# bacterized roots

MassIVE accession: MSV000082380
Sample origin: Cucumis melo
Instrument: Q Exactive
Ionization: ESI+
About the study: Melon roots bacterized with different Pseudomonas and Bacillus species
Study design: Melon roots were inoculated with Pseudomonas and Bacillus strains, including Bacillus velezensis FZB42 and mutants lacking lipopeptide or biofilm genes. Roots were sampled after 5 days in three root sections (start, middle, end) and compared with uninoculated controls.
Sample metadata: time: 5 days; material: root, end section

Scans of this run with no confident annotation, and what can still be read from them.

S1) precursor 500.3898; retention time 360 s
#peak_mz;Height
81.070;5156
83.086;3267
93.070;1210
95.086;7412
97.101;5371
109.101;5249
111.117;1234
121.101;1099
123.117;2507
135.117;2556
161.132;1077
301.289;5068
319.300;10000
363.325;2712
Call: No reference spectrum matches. Tentative formulas, best first: C35H50NO+, score 0.82. Under C35H50NO+: fragment formulas: 319.300 C22H39O+, 301.289 C22H37+, 161.132 C12H17+, 135.117 C10H15+, 123.117 C9H15+, 121.101 C9H13+, 111.117 C8H15+, 109.101 C8H13+, 97.101 C7H13+, 95.086 C7H11+, 93.070 C7H9+, 83.086 C6H11+, 81.070 C6H9+.

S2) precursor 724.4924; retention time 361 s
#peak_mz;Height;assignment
79.054;2012;C6H7+
81.070;2089;C6H9+
91.054;1091;C7H7+
93.070;3225;C7H9+
95.086;2147;C7H11+
105.070;916;C8H9+
107.086;1801;C8H11+
109.101;990;C8H13+
119.086;890;C9H11+
121.101;2002;C9H13+
133.101;819;C10H13+
135.117;1168;C10H15+
261.221;864;C18H29O+
595.473;10000;
Call: Ion formula probably C40H71NO8P+.

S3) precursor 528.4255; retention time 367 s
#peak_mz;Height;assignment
81.070;3862;C6H9+
83.086;1833;C6H11+
95.086;4895;C7H11+
97.101;1779;C7H13+
109.101;2388;C8H13+
111.117;361;
121.101;583;C9H13+
123.117;2191;C9H15+
135.117;630;C10H15+
137.133;399;
149.132;506;C11H17+
329.321;1805;
347.331;10000;C24H43O+
412.215;397;
Call: Ion formula probably C30H58NO6+.
